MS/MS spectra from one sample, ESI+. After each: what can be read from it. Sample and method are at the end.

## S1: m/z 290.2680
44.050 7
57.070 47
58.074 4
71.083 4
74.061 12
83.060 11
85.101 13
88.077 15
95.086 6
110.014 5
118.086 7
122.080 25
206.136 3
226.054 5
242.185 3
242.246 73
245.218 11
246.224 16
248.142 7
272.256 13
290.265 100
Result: Formula candidates: C16H36NO3+ 0.89. If right, neutral C16H35NO3, [M+H]+. If C16H36NO3+: fragments: 272.256 C16H34NO2+, 242.246 C15H32NO+, 122.080 C4H12NO3+, 118.086 C5H12NO2+, 85.101 C6H13+, 57.070 C4H9+, 44.050 C2H6N+. Retention 1717 s.

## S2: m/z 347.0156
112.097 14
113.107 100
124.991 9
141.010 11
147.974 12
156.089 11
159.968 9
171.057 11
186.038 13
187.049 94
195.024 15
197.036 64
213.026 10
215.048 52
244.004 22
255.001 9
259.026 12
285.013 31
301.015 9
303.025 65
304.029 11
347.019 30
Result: Neutral losses: CO2 to 303.025. Low-mass fragments fit 113.107 C6H13N2+. Retention 1810 s.

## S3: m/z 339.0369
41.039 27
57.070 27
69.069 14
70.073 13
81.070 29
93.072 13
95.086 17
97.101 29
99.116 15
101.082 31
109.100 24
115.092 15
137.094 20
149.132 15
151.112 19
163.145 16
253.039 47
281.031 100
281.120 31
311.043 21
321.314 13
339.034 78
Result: Neutral losses: CO to 311.043. Low-mass fragments fit 99.116 C7H15+, 97.101 C7H13+, 95.086 C7H11+, 81.070 C6H9+, 69.069 C5H9+, 57.070 C4H9+, 41.039 C3H5+. Retention 1700 s.

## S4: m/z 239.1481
45.034 100 C2H5O+
55.054 4
84.044 10
89.060 41 C4H9O2+
123.077 3
133.081 3
143.083 2
154.086 3
239.146 8 precursor
Result: [M+H]+ of C10H22O6; best candidate, uncertain: pentaethylene glycol, OCCOCCOCCOCCOCCO. Likely class: Organooxygen compounds. Retention 1785 s.
Chance of each structure for C10H22O6 [M+H]+: pentaethylene glycol, OCCOCCOCCOCCOCCO (0.65); other (0.35)

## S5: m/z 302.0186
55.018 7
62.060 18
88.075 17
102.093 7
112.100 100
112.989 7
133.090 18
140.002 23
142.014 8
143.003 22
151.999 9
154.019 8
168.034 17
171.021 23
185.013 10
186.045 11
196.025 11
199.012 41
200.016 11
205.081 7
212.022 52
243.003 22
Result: Low-mass fragments fit 88.075 C4H10NO+, 62.060 C2H8NO+, 55.018 C3H3O+. Retention 1779 s.

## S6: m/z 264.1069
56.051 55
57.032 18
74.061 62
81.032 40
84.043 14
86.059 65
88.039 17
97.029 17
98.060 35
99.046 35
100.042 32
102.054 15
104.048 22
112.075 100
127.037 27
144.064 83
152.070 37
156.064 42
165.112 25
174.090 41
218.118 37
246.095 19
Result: Neutral losses: H2O to 246.095, C6H10O5 to 102.054, C6H12O6 to 84.043. Formula candidates: C10H18NO7+ 0.80. If right, neutral C10H17NO7, [M+H]+. If C10H18NO7+: assigned ions: 246.095 C10H16NO6+, 165.112 C7H17O4+, 152.070 C8H10NO2+, 144.064 C6H10NO3+, 112.075 C6H10NO+, 102.054 C4H8NO2+, 98.060 C5H8NO+, 97.029 C5H5O2+, 88.039 C3H6NO2+, 86.059 C4H8NO+, 84.043 C4H6NO+. Retention 1782 s.

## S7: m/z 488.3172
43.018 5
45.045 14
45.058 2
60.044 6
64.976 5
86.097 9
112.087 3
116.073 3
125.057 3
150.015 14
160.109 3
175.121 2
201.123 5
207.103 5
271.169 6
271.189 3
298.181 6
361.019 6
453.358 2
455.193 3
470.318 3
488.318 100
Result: Low-mass fragments fit 86.097 C5H12N+, 60.044 C2H6NO+, 43.018 C2H3O+. Retention 1689 s.

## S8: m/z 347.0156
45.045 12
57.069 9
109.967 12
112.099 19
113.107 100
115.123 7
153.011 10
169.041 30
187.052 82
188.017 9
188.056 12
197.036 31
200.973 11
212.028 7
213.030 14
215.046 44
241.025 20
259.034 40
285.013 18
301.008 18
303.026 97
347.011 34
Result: Neutral losses: CO2 to 303.026. Low-mass fragments fit 115.123 C6H15N2+, 113.107 C6H13N2+, 57.069 C4H9+. Retention 1777 s.

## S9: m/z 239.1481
43.019 8
43.054 2
45.034 100 C2H5O+
71.048 8 C4H7O+
73.064 5 C4H9O+
89.060 61 C4H9O2+
91.051 4
123.078 6
133.083 10
135.090 3
163.145 5
Result: [M+H]+ of C10H22O6; best candidate, uncertain: pentaethylene glycol, OCCOCCOCCOCCOCCO. Likely class: Organooxygen compounds. Retention 1754 s.
Chance of each structure for C10H22O6 [M+H]+: pentaethylene glycol, OCCOCCOCCOCCOCCO (0.65); other (0.35)

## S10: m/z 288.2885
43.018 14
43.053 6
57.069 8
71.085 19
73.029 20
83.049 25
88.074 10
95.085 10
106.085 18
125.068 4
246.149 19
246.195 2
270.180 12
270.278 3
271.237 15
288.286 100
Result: Neutral losses: H2O to 270.278. Low-mass fragments fit 106.085 C4H12NO2+, 71.085 C5H11+, 57.069 C4H9+, 43.018 C2H3O+. Retention 1733 s.

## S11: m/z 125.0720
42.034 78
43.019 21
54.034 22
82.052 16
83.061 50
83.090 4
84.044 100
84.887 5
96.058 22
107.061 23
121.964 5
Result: Neutral losses: H2O to 107.061, C2H2O to 83.061. Low-mass fragments fit 84.044 C4H6NO+, 54.034 C3H4N+, 43.019 C2H3O+, 42.034 C2H4N+. Retention 1814 s.

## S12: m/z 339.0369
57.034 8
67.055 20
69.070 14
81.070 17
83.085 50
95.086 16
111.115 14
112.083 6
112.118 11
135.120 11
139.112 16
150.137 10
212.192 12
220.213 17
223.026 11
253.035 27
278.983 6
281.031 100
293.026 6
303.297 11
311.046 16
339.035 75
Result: Low-mass fragments fit 95.086 C7H11+, 83.085 C6H11+, 81.070 C6H9+, 69.070 C5H9+, 57.034 C3H5O+. Retention 1739 s.

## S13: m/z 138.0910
67.055 15
77.040 7
81.057 12
91.052 3
94.067 2
95.074 11
106.063 3
110.069 1
110.094 9
120.081 3 C8H10N+
121.047 2
121.089 59 C8H11N+•
123.067 5
138.091 100 precursor
Result: C8H12NO+; most likely C8H11NO as [M+H]+. No structure assigned. Retention 1737 s.
Chance of each structure: 2,4,6-Trimethylpyridine 1-oxide, Cc1cc(C)[n+]([O-])c(C)c1 as [M+H]+ (0.25); 1-hydroxy-2,4,5-trimethylpyridin-1-ium, Cc1cc(C)[n+](O)cc1C as [M]+ (0.13); 1-hydroxy-2,3,6-trimethylpyridin-1-ium, Cc1ccc(C)[n+](O)c1C as [M]+ (0.09); 1-hydroxy-2,3,4-trimethylpyridin-1-ium, Cc1cc[n+](O)c(C)c1C as [M]+ (0.07); 2,3,5-trimethyl-1-oxidopyridin-1-ium, Cc1cc(C)c(C)[n+]([O-])c1 as [M+H]+ (0.04); other (0.42)

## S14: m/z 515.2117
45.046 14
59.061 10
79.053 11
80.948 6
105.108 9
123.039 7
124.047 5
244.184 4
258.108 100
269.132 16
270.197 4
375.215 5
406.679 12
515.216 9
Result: Possibly a dimer of the ion at 258.108. Low-mass fragments fit 79.053 C6H7+, 59.061 C2H7N2+. Retention 1752 s.

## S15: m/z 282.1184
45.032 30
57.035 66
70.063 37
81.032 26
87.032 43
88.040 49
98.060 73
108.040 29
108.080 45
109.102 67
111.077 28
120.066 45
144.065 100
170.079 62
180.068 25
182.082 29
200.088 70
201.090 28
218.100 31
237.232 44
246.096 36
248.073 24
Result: Neutral losses: C6H10O5 to 120.066. Low-mass fragments fit 144.065 C6H10NO3+, 120.066 C4H10NO3+, 108.080 C7H10N+, 98.060 C5H8NO+, 88.040 C3H6NO2+. Retention 1787 s.

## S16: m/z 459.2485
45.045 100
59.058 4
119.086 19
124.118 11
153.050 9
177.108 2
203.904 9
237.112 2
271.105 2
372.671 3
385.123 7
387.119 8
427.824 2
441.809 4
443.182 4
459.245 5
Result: Low-mass fragments fit 119.086 C9H11+. Formula candidates: C25H35N2O6+ 0.09. Retention 1718 s.

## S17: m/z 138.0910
43.017 11 C2H3O+
67.055 14 C5H7+
69.033 6 C4H5O+
75.917 5
79.055 4 C6H7+
82.064 5
91.053 18 C7H7+
92.049 7 C6H6N+
93.055 4
93.068 6
94.065 4 C6H8N+
95.072 14
96.079 8
106.065 3
108.079 6
109.086 2
110.069 4
110.098 5
121.089 76 C8H11N+•
122.095 8
138.091 100 precursor
Result: C8H12NO+; most likely C8H11NO as [M+H]+. No structure assigned. Retention 1769 s.
Chance of each structure: 2,4,6-Trimethylpyridine 1-oxide, Cc1cc(C)[n+]([O-])c(C)c1 as [M+H]+ (0.25); 1-hydroxy-2,4,5-trimethylpyridin-1-ium, Cc1cc(C)[n+](O)cc1C as [M]+ (0.13); 1-hydroxy-2,3,6-trimethylpyridin-1-ium, Cc1ccc(C)[n+](O)c1C as [M]+ (0.09); 1-hydroxy-2,3,4-trimethylpyridin-1-ium, Cc1cc[n+](O)c(C)c1C as [M]+ (0.07); 2,3,5-trimethyl-1-oxidopyridin-1-ium, Cc1cc(C)c(C)[n+]([O-])c1 as [M+H]+ (0.04); other (0.42)

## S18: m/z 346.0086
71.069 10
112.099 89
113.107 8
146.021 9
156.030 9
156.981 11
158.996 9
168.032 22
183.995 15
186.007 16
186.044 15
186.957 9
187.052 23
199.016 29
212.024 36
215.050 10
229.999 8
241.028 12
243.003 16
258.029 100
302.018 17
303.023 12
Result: Neutral losses: CO2 to 302.018. Low-mass fragments fit 113.107 C6H13N2+. Retention 1812 s.

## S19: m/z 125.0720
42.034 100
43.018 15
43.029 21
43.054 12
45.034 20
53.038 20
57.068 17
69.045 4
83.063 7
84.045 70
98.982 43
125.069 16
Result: Low-mass fragments fit 84.045 C4H6NO+, 53.038 C4H5+, 45.034 C2H5O+, 43.054 C3H7+, 43.018 C2H3O+, 42.034 C2H4N+. Retention 1766 s.

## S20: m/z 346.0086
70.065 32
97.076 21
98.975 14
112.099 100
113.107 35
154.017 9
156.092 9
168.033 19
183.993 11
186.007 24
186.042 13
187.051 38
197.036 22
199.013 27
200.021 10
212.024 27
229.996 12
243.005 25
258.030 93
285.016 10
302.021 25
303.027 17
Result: Low-mass fragments fit 113.107 C6H13N2+, 97.076 C5H9N2+, 70.065 C4H8N+. Retention 1779 s.

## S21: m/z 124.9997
43.055 3
45.034 80 C2H5O+
80.973 39 H2O3P+
84.046 7
98.984 100 H4O4P+
125.000 14 precursor
Result: C2H6O4P+; most likely C2H5O4P as [M+H]+. No structure assigned. Retention 1748 s.
Chance of each structure: O=P1(O)OCCO1 as [M+H]+ (0.39); 2-Hydroxyethyl phosphate, O=P(O)(O)OCCO as [M+H-H2O]+ (0.08); other (0.53)

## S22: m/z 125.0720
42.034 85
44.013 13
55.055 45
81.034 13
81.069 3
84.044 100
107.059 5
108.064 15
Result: Low-mass fragments fit 84.044 C4H6NO+, 55.055 C4H7+, 42.034 C2H4N+. Retention 1724 s.

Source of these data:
Source: Homo sapiens
Acquired on: 6545 Q-TOF LC/MS
Data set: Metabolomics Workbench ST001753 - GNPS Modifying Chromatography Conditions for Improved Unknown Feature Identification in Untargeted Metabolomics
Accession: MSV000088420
